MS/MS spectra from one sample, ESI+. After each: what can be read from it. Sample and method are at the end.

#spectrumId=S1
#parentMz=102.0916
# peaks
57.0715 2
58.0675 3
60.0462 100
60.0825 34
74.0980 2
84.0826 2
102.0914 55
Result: Ion formula probably C5H12NO+. Eluted at 5.5 min.

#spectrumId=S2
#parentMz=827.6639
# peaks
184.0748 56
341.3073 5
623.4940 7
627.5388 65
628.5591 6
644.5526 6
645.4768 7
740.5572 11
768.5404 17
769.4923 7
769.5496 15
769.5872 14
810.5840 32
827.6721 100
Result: Ion formula probably C47H92N2O7P+. Eluted at 6.0 min.

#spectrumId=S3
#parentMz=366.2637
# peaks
88.1127 100 <C5H14N+>
279.0921 2
366.2654 31 <C21H36NO4+ (precursor)>
Result: Ion formula probably C21H36NO4+. Eluted at 5.4 min.

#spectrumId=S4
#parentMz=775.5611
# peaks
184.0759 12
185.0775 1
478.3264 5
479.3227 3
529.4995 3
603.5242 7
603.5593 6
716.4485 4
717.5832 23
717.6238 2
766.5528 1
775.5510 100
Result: Ion formula probably C41H80N2O9P+. Eluted at 6.0 min.

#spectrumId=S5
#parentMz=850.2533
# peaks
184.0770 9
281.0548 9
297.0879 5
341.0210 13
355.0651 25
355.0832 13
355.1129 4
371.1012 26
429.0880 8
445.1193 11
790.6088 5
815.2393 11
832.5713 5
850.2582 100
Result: Likely siloxane background ion. This scan alone may not settle the call. Eluted at 6.2 min.

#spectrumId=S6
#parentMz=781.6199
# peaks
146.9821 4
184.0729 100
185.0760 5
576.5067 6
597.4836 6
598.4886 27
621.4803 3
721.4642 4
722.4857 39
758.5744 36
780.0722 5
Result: [M+H]+ of SM 40:4;O2, C45H85N2O6P. Eluted at 6.2 min.

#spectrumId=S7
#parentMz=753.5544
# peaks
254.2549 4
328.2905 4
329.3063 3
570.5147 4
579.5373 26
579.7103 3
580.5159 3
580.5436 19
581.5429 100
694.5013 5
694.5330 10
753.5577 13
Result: Tentative formulas, best first: C42H78N2O7P+ (80% of fragment height). Eluted at 6.4 min.

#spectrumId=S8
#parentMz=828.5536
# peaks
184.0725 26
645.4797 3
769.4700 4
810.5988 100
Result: Ion formula probably C48H79NO8P+. Eluted at 5.4 min.

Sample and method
Method: reversed-phase LC-MS positive mode QTOF
Run type: pooled QC
Data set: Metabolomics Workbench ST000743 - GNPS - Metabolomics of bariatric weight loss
